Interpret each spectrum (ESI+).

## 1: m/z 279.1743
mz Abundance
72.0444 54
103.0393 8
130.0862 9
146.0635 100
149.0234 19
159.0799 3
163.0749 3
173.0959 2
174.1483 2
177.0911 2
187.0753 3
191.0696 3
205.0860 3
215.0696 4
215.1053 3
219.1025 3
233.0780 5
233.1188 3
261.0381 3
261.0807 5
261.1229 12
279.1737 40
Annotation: Low-mass fragments fit 103.0393 C4H7O3+, 72.0444 C3H6NO+. Formula candidates: C12H27N2O3S+ 0.36. It comes off at 2.9 min.

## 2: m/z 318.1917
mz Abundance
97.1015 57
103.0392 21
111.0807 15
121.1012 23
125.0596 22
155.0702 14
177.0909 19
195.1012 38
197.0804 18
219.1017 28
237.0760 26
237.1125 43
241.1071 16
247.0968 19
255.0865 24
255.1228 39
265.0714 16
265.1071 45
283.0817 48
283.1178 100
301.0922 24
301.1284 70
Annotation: Low-mass fragments fit 121.1012 C9H13+, 103.0392 C4H7O3+, 97.1015 C7H13+. It comes off at 3.2 min.

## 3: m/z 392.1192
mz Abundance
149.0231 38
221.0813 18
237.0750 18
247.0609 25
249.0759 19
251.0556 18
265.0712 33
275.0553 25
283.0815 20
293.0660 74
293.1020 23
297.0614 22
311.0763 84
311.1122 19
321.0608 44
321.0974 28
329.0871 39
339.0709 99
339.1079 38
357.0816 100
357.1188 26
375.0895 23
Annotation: Ion C15H22NO11+, likely [M+NH4]+ of C15H18O11; structure open. Confidence 0.89. It comes off at 2.5 min.
Peak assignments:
m/z 149.0231 C8H5O3+
m/z 221.0813 C12H13O4+ (loss of C3H9NO7)
m/z 237.0750 C12H13O5+ (loss of C3H9NO6)
m/z 247.0609 C13H11O5+ (loss of C2H11NO6)
m/z 249.0759 C13H13O5+ (loss of C2H9NO6)
m/z 251.0556 C12H11O6+ (loss of C3H11NO5)
m/z 265.0712 C13H13O6+ (loss of C2H9NO5)
m/z 275.0553 C14H11O6+ (loss of CH11NO5)
m/z 283.0815 C13H15O7+ (loss of C2H7NO4)
m/z 293.0660 C14H13O7+ (loss of CH9NO4)
m/z 297.0614 C13H13O8+ (loss of C2H9NO3)
m/z 311.0763 C14H15O8+ (loss of CH7NO3)
m/z 321.0608 C15H13O8+ (loss of H9NO3)
m/z 329.0871 C14H17O9+ (loss of CH5NO2)
m/z 339.0709 C15H15O9+ (loss of 2 H2O + NH3)
m/z 357.0816 C15H17O10+ (loss of H2O + NH3)

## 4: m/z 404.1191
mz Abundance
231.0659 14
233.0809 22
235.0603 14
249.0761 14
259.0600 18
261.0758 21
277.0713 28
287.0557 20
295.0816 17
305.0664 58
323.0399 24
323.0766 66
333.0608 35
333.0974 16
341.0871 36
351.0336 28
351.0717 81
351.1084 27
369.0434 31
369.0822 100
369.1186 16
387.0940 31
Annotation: Reads as metal adduct ion. Confidence 0.65. It comes off at 2.4 min.

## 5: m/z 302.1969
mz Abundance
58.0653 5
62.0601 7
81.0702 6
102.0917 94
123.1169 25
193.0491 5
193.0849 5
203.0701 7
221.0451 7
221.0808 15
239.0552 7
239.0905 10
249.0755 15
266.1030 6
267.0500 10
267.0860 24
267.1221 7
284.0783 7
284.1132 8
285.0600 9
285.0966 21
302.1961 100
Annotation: Ion formula probably C15H28NO5+. A better scan would help confirm this. Confidence 0.70. It comes off at 2.6 min.
Peak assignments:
m/z 58.0653 C3H8N+
m/z 62.0601 C2H8NO+
m/z 81.0702 C6H9+
m/z 102.0917 C5H12NO+
m/z 123.1169 C9H15+ (loss of C6H13NO5)
m/z 302.1961 precursor

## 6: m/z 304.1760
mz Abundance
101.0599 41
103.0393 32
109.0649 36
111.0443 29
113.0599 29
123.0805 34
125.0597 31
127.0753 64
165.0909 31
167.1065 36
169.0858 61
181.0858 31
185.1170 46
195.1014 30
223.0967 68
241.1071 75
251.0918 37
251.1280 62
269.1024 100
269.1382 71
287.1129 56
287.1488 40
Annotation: Ion C14H26NO6+, likely [M+NH4]+ of C14H22O6; structure open. Confidence 0.98. It comes off at 3.6 min.
Peak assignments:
m/z 101.0599 C5H9O2+
m/z 103.0393 C4H7O3+
m/z 109.0649 C7H9O+ (loss of C7H17NO5)
m/z 111.0443 C6H7O2+ (loss of C8H19NO4)
m/z 113.0599 C6H9O2+ (loss of C8H17NO4)
m/z 123.0805 C8H11O+ (loss of C6H15NO5)
m/z 125.0597 C7H9O2+ (loss of C7H17NO4)
m/z 127.0753 C7H11O2+ (loss of C7H15NO4)
m/z 165.0909 C10H13O2+ (loss of C4H13NO4)
m/z 167.1065 C10H15O2+ (loss of C4H11NO4)
m/z 169.0858 C9H13O3+ (loss of C5H13NO3)
m/z 185.1170 C10H17O3+ (loss of C4H9NO3)
m/z 195.1014 C11H15O3+ (loss of C3H11NO3)
m/z 223.0967 C12H15O4+ (loss of C2H11NO2)
m/z 241.1071 C12H17O5+ (loss of C2H9NO)
m/z 251.1280 C14H19O4+ (loss of 2 H2O + NH3)
m/z 269.1382 C14H21O5+ (loss of H2O + NH3)
m/z 287.1488 C14H23O6+ (loss of NH3)

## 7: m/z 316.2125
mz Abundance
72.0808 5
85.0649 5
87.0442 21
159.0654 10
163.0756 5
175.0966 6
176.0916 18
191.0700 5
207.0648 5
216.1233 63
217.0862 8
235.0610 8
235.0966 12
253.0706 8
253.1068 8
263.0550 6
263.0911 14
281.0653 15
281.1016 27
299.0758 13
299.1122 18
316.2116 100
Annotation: Ion formula probably C16H30NO5+. It comes off at 2.8 min.

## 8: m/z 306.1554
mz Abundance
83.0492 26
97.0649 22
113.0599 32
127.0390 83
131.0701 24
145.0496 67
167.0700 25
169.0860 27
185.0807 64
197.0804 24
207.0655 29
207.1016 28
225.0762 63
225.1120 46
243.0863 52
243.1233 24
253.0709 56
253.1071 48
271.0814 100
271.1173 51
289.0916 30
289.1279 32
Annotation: Ion C13H24NO7+, likely [M+NH4]+ of C13H20O7; structure open. Confidence 0.73. It comes off at 2.9 min.
Peak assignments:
m/z 83.0492 C5H7O+
m/z 97.0649 C6H9O+
m/z 113.0599 C6H9O2+ (loss of C7H15NO5)
m/z 127.0390 C6H7O3+ (loss of C7H17NO4)
m/z 131.0701 C6H11O3+ (loss of C7H13NO4)
m/z 145.0496 C6H9O4+ (loss of C7H15NO3)
m/z 167.0700 C9H11O3+ (loss of C4H13NO4)
m/z 169.0860 C9H13O3+ (loss of C4H11NO4)
m/z 185.0807 C9H13O4+ (loss of C4H11NO3)
m/z 197.0804 C10H13O4+ (loss of C3H11NO3)
m/z 207.0655 C11H11O4+ (loss of C2H13NO3)
m/z 207.1016 C12H15O3+ (loss of CH9NO4)
m/z 225.0762 C11H13O5+ (loss of C2H11NO2)
m/z 225.1120 C12H17O4+ (loss of CH7NO3)
m/z 243.0863 C11H15O6+ (loss of C2H9NO)
m/z 243.1233 C12H19O5+ (loss of CH5NO2)
m/z 253.1071 C13H17O5+ (loss of 2 H2O + NH3)
m/z 271.1173 C13H19O6+ (loss of H2O + NH3)
m/z 289.1279 C13H21O7+ (loss of NH3)

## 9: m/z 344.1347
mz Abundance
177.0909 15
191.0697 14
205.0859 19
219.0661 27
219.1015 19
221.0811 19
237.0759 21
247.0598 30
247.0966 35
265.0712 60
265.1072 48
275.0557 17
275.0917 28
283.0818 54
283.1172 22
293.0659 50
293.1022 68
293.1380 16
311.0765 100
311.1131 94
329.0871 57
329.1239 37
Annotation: Ion C15H22NO8+, likely [M+NH4]+ of C15H18O8; structure open. A better scan would help confirm this. Confidence 0.87. It comes off at 2.8 min.
Peak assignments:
m/z 177.0909 C11H13O2+ (loss of C4H9NO6)
m/z 191.0697 C11H11O3+ (loss of C4H11NO5)
m/z 205.0859 C12H13O3+ (loss of C3H9NO5)
m/z 219.0661 C12H11O4+ (loss of C3H11NO4)
m/z 219.1015 C13H15O3+ (loss of C2H7NO5)
m/z 221.0811 C12H13O4+ (loss of C3H9NO4)
m/z 237.0759 C12H13O5+ (loss of C3H9NO3)
m/z 247.0598 C13H11O5+ (loss of C2H11NO3)
m/z 247.0966 C14H15O4+ (loss of CH7NO4)
m/z 265.0712 C13H13O6+ (loss of C2H9NO2)
m/z 265.1072 C14H17O5+ (loss of CH5NO3)
m/z 283.0818 C13H15O7+ (loss of C2H7NO)
m/z 283.1172 C14H19O6+ (loss of CH3NO2)

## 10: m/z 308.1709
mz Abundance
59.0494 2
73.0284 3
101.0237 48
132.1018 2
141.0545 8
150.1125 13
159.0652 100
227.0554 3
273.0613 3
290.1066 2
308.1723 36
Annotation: Ion formula probably C13H26NO7+. Confidence 0.85. It comes off at 2.3 min.
Peak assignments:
m/z 101.0237 C4H5O3+
m/z 141.0545 C7H9O3+ (loss of C6H17NO4)
m/z 150.1125 C6H16NO3+ (loss of C7H10O4)
m/z 159.0652 C7H11O4+ (loss of C6H15NO3)
m/z 308.1723 precursor

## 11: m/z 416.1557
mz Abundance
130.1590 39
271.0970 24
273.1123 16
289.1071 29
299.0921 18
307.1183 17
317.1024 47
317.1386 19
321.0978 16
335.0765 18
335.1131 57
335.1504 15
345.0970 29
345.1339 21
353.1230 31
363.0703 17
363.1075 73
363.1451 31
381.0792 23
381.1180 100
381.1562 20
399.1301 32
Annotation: Composition C18H26NO10+; not identified further. A better scan would help confirm this. Confidence 0.97. It comes off at 3.1 min.
Peak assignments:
m/z 271.0970 C16H15O4+ (loss of C2H11NO6)
m/z 273.1123 C16H17O4+ (loss of C2H9NO6)
m/z 289.1071 C16H17O5+ (loss of C2H9NO5)
m/z 299.0921 C17H15O5+ (loss of CH11NO5)
m/z 307.1183 C16H19O6+ (loss of C2H7NO4)
m/z 317.1024 C17H17O6+ (loss of CH9NO4)
m/z 321.0978 C16H17O7+ (loss of C2H9NO3)
m/z 335.0765 C16H15O8+ (loss of C2H11NO2)
m/z 335.1131 C17H19O7+ (loss of CH7NO3)
m/z 345.0970 C18H17O7+ (loss of H9NO3)
m/z 353.1230 C17H21O8+ (loss of CH5NO2)
m/z 363.1075 C18H19O8+ (loss of 2 H2O + NH3)
m/z 381.1180 C18H21O9+ (loss of H2O + NH3)
m/z 399.1301 C18H23O10+ (loss of NH3)

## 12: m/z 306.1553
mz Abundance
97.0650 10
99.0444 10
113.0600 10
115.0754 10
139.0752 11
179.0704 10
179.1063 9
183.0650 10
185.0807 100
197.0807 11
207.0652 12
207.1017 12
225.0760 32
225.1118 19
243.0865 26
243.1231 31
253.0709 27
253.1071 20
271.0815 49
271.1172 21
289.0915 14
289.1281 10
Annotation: Ion C13H24NO7+, likely [M+NH4]+ of C13H20O7; structure open. Confidence 0.75. It comes off at 2.8 min.
Peak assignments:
m/z 97.0650 C6H9O+
m/z 99.0444 C5H7O2+
m/z 113.0600 C6H9O2+ (loss of C7H15NO5)
m/z 115.0754 C6H11O2+ (loss of C7H13NO5)
m/z 139.0752 C8H11O2+ (loss of C5H13NO5)
m/z 179.0704 C10H11O3+ (loss of C3H13NO4)
m/z 179.1063 C11H15O2+ (loss of C2H9NO5)
m/z 185.0807 C9H13O4+ (loss of C4H11NO3)
m/z 197.0807 C10H13O4+ (loss of C3H11NO3)
m/z 207.0652 C11H11O4+ (loss of C2H13NO3)
m/z 207.1017 C12H15O3+ (loss of CH9NO4)
m/z 225.0760 C11H13O5+ (loss of C2H11NO2)
m/z 225.1118 C12H17O4+ (loss of CH7NO3)
m/z 243.0865 C11H15O6+ (loss of C2H9NO)
m/z 243.1231 C12H19O5+ (loss of CH5NO2)
m/z 253.1071 C13H17O5+ (loss of 2 H2O + NH3)
m/z 271.1172 C13H19O6+ (loss of H2O + NH3)
m/z 289.1281 C13H21O7+ (loss of NH3)

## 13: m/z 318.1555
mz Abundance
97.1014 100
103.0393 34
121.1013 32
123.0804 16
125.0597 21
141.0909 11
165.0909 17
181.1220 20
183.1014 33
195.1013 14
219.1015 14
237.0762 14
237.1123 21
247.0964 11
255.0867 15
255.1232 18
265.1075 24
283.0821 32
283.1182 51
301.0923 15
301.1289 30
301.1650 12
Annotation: Ion C14H24NO7+, likely [M+NH4]+ of C14H20O7; structure open. Confidence 0.85. It comes off at 3.2 min.
Peak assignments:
m/z 97.1014 C7H13+
m/z 103.0393 C4H7O3+
m/z 121.1013 C9H13+ (loss of C5H11NO7)
m/z 123.0804 C8H11O+ (loss of C6H13NO6)
m/z 125.0597 C7H9O2+ (loss of C7H15NO5)
m/z 141.0909 C8H13O2+ (loss of C6H11NO5)
m/z 165.0909 C10H13O2+ (loss of C4H11NO5)
m/z 181.1220 C11H17O2+ (loss of C3H7NO5)
m/z 183.1014 C10H15O3+ (loss of C4H9NO4)
m/z 195.1013 C11H15O3+ (loss of C3H9NO4)
m/z 219.1015 C13H15O3+ (loss of CH9NO4)
m/z 237.0762 C12H13O5+ (loss of C2H11NO2)
m/z 237.1123 C13H17O4+ (loss of CH7NO3)
m/z 247.0964 C14H15O4+ (loss of H9NO3)
m/z 255.0867 C12H15O6+ (loss of C2H9NO)
m/z 255.1232 C13H19O5+ (loss of CH5NO2)
m/z 265.1075 C14H17O5+ (loss of 2 H2O + NH3)
m/z 283.1182 C14H19O6+ (loss of H2O + NH3)
m/z 301.1289 C14H21O7+ (loss of NH3)

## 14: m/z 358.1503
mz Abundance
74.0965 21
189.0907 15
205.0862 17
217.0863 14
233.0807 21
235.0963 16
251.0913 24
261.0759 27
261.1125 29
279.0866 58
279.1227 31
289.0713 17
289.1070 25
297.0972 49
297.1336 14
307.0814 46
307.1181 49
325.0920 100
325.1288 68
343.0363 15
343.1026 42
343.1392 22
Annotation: Composition C16H24NO8+; not identified further. A better scan would help confirm this. Confidence 0.95. It comes off at 3.1 min.
Peak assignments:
m/z 189.0907 C12H13O2+ (loss of C4H11NO6)
m/z 205.0862 C12H13O3+ (loss of C4H11NO5)
m/z 217.0863 C13H13O3+ (loss of C3H11NO5)
m/z 233.0807 C13H13O4+ (loss of C3H11NO4)
m/z 235.0963 C13H15O4+ (loss of C3H9NO4)
m/z 251.0913 C13H15O5+ (loss of C3H9NO3)
m/z 261.0759 C14H13O5+ (loss of C2H11NO3)
m/z 261.1125 C15H17O4+ (loss of CH7NO4)
m/z 279.0866 C14H15O6+ (loss of C2H9NO2)
m/z 279.1227 C15H19O5+ (loss of CH5NO3)
m/z 297.0972 C14H17O7+ (loss of C2H7NO)
m/z 297.1336 C15H21O6+ (loss of CH3NO2)

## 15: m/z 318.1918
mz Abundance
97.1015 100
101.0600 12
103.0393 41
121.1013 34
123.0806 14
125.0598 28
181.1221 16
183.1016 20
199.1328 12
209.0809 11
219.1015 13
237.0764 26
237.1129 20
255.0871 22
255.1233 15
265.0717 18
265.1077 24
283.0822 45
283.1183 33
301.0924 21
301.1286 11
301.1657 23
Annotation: Ion C15H28NO6+, likely [M+NH4]+ of C15H24O6; structure open. Confidence 0.84. It comes off at 3.1 min.
Peak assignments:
m/z 97.1015 C7H13+
m/z 101.0600 C5H9O2+
m/z 103.0393 C4H7O3+
m/z 121.1013 C9H13+ (loss of C6H15NO6)
m/z 123.0806 C8H11O+ (loss of C7H17NO5)
m/z 125.0598 C7H9O2+ (loss of C8H19NO4)
m/z 181.1221 C11H17O2+ (loss of C4H11NO4)
m/z 183.1016 C10H15O3+ (loss of C5H13NO3)
m/z 199.1328 C11H19O3+ (loss of C4H9NO3)
m/z 219.1015 C13H15O3+ (loss of C2H13NO3)
m/z 237.1129 C13H17O4+ (loss of C2H11NO2)
m/z 255.1233 C13H19O5+ (loss of C2H9NO)
m/z 301.1657 C15H25O6+ (loss of NH3)

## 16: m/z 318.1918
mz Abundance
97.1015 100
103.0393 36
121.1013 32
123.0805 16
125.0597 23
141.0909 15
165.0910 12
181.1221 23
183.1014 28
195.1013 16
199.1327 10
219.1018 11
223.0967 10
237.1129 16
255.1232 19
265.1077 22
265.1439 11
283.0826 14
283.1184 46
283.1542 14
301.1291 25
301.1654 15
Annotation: Ion C15H28NO6+, likely [M+NH4]+ of C15H24O6; structure open. Confidence 0.89. It comes off at 3.3 min.
Peak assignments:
m/z 97.1015 C7H13+
m/z 103.0393 C4H7O3+
m/z 121.1013 C9H13+ (loss of C6H15NO6)
m/z 123.0805 C8H11O+ (loss of C7H17NO5)
m/z 125.0597 C7H9O2+ (loss of C8H19NO4)
m/z 141.0909 C8H13O2+ (loss of C7H15NO4)
m/z 165.0910 C10H13O2+ (loss of C5H15NO4)
m/z 181.1221 C11H17O2+ (loss of C4H11NO4)
m/z 183.1014 C10H15O3+ (loss of C5H13NO3)
m/z 199.1327 C11H19O3+ (loss of C4H9NO3)
m/z 219.1018 C13H15O3+ (loss of C2H13NO3)
m/z 223.0967 C12H15O4+ (loss of C3H13NO2)
m/z 237.1129 C13H17O4+ (loss of C2H11NO2)
m/z 255.1232 C13H19O5+ (loss of C2H9NO)
m/z 265.1439 C15H21O4+ (loss of 2 H2O + NH3)
m/z 283.1542 C15H23O5+ (loss of H2O + NH3)
m/z 301.1654 C15H25O6+ (loss of NH3)

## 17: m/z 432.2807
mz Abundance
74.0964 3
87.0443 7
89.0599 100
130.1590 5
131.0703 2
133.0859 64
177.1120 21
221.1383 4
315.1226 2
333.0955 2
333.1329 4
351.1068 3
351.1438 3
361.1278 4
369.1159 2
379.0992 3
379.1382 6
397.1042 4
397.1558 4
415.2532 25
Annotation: [M+NH4]+ of C18H38O10, probably Nonaethylene glycol, OCCOCCOCCOCCOCCOCCOCCOCCOCCO. Class: Organooxygen compounds. Confidence 0.86. It comes off at 3.4 min.
Chance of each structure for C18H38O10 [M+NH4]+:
Nonaethylene glycol, OCCOCCOCCOCCOCCOCCOCCOCCOCCO: 0.86
other: 0.14
Peak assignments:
m/z 87.0443 C4H7O2+
m/z 89.0599 C4H9O2+ (*CCOCCO)
m/z 133.0859 C6H13O3+ (*CCOCCOCCO)
m/z 177.1120 C8H17O4+ (*CCOCCOCCOCCO)
m/z 415.2532 C18H39O10+ (loss of NH3)

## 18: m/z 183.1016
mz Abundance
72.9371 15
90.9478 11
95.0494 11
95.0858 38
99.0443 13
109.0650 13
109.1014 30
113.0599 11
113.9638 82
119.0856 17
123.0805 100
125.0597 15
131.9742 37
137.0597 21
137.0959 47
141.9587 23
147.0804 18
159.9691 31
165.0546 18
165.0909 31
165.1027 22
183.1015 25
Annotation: Ion C10H15O3+, likely [M+H]+ of C10H14O3; structure open. Confidence 0.77. It comes off at 3.1 min.
Peak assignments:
m/z 95.0494 C6H7O+ (loss of C4H8O2)
m/z 95.0858 C7H11+ (loss of C3H4O3)
m/z 99.0443 C5H7O2+ (loss of C5H8O)
m/z 109.0650 C7H9O+ (loss of C3H6O2)
m/z 109.1014 C8H13+ (loss of C2H2O3)
m/z 113.0599 C6H9O2+ (loss of C4H6O)
m/z 119.0856 C9H11+ (loss of CH2O2 + H2O)
m/z 123.0805 C8H11O+ (loss of C2H4O2)
m/z 125.0597 C7H9O2+ (loss of C3H6O)
m/z 137.0597 C8H9O2+ (loss of C2H6O)
m/z 137.0959 C9H13O+ (loss of CH2O2)
m/z 147.0804 C10H11O+ (loss of 2 H2O)
m/z 165.0909 C10H13O2+ (loss of H2O)
m/z 183.1015 precursor

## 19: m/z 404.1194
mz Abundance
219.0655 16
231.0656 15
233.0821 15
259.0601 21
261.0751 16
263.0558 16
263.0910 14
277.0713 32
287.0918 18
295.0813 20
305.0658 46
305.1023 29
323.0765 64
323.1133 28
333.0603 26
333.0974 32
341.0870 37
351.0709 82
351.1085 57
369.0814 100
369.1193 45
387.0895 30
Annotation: Ion C16H22NO11+, likely [M+NH4]+ of C16H18O11; structure open. Confidence 0.88. It comes off at 2.6 min.
Peak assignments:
m/z 219.0655 C12H11O4+ (loss of C4H11NO7)
m/z 231.0656 C13H11O4+ (loss of C3H11NO7)
m/z 233.0821 C13H13O4+ (loss of C3H9NO7)
m/z 259.0601 C14H11O5+ (loss of C2H11NO6)
m/z 261.0751 C14H13O5+ (loss of C2H9NO6)
m/z 263.0558 C13H11O6+ (loss of C3H11NO5)
m/z 263.0910 C14H15O5+ (loss of C2H7NO6)
m/z 277.0713 C14H13O6+ (loss of C2H9NO5)
m/z 295.0813 C14H15O7+ (loss of C2H7NO4)
m/z 305.0658 C15H13O7+ (loss of CH9NO4)
m/z 323.0765 C15H15O8+ (loss of CH7NO3)
m/z 333.0603 C16H13O8+ (loss of H9NO3)
m/z 341.0870 C15H17O9+ (loss of CH5NO2)
m/z 351.0709 C16H15O9+ (loss of 2 H2O + NH3)
m/z 369.0814 C16H17O10+ (loss of H2O + NH3)

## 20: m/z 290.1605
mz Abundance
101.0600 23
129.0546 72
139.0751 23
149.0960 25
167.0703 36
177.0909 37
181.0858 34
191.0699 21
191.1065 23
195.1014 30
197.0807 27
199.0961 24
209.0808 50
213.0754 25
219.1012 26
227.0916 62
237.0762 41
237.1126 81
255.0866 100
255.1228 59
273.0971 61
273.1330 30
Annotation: Ion C13H24NO6+, likely [M+NH4]+ of C13H20O6; structure open. Confidence 0.86. It comes off at 3.1 min.
Peak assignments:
m/z 101.0600 C5H9O2+ (loss of C8H15NO4)
m/z 129.0546 C6H9O3+ (loss of C7H15NO3)
m/z 139.0751 C8H11O2+ (loss of C5H13NO4)
m/z 149.0960 C10H13O+ (loss of C3H11NO5)
m/z 177.0909 C11H13O2+ (loss of C2H11NO4)
m/z 181.0858 C10H13O3+ (loss of C3H11NO3)
m/z 191.0699 C11H11O3+ (loss of C2H13NO3)
m/z 191.1065 C12H15O2+ (loss of CH9NO4)
m/z 195.1014 C11H15O3+ (loss of C2H9NO3)
m/z 197.0807 C10H13O4+ (loss of C3H11NO2)
m/z 199.0961 C10H15O4+ (loss of C3H9NO2)
m/z 209.0808 C11H13O4+ (loss of C2H11NO2)
m/z 213.0754 C10H13O5+ (loss of C3H11NO)
m/z 219.1012 C13H15O3+ (loss of H9NO3)
m/z 227.0916 C11H15O5+ (loss of C2H9NO)
m/z 237.1126 C13H17O4+ (loss of 2 H2O + NH3)
m/z 255.1228 C13H19O5+ (loss of H2O + NH3)
m/z 273.1330 C13H21O6+ (loss of NH3)

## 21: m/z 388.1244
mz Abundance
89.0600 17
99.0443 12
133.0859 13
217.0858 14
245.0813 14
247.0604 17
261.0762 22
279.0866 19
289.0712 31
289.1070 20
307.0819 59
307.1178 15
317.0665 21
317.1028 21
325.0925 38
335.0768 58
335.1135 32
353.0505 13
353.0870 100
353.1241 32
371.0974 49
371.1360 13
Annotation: Ion C16H22NO10+, likely [M+NH4]+ of C16H18O10; structure open. Confidence 0.89. It comes off at 2.7 min.
Peak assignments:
m/z 89.0600 C4H9O2+
m/z 99.0443 C5H7O2+
m/z 133.0859 C6H13O3+
m/z 217.0858 C13H13O3+ (loss of C3H9NO7)
m/z 245.0813 C14H13O4+ (loss of C2H9NO6)
m/z 247.0604 C13H11O5+ (loss of C3H11NO5)
m/z 261.0762 C14H13O5+ (loss of C2H9NO5)
m/z 279.0866 C14H15O6+ (loss of C2H7NO4)
m/z 289.0712 C15H13O6+ (loss of CH9NO4)
m/z 307.0819 C15H15O7+ (loss of CH7NO3)
m/z 317.0665 C16H13O7+ (loss of H9NO3)
m/z 325.0925 C15H17O8+ (loss of CH5NO2)
m/z 335.0768 C16H15O8+ (loss of 2 H2O + NH3)
m/z 353.0870 C16H17O9+ (loss of H2O + NH3)
m/z 371.0974 C16H19O10+ (loss of NH3)

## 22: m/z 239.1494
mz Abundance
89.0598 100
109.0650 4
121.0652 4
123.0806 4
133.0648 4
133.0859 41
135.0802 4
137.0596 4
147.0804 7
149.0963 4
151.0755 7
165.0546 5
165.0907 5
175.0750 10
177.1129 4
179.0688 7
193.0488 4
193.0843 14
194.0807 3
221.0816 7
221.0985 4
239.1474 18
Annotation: Tentatively pentaethylene glycol, OCCOCCOCCOCCOCCO or a related isomer (C10H22O6, [M+H]+). Confidence 0.57. It comes off at 2.8 min.
Chance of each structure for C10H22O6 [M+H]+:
pentaethylene glycol, OCCOCCOCCOCCOCCO: 0.43
other: 0.57
Peak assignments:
m/z 89.0598 C4H9O2+ (loss of C6H14O4)
m/z 109.0650 C7H9O+ (loss of C3H14O5)
m/z 123.0806 C8H11O+ (loss of C2H12O5)
m/z 133.0859 C6H13O3+ (loss of C4H10O3)
m/z 135.0802 C9H11O+ (loss of CH12O5)
m/z 137.0596 C8H9O2+ (loss of C2H14O4)
m/z 151.0755 C9H11O2+ (loss of CH12O4)
m/z 177.1129 C8H17O4+ (loss of C2H6O2)
m/z 239.1474 precursor

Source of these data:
Source given for the study: Cyanobacteria
MS platform: Q Exactive
Study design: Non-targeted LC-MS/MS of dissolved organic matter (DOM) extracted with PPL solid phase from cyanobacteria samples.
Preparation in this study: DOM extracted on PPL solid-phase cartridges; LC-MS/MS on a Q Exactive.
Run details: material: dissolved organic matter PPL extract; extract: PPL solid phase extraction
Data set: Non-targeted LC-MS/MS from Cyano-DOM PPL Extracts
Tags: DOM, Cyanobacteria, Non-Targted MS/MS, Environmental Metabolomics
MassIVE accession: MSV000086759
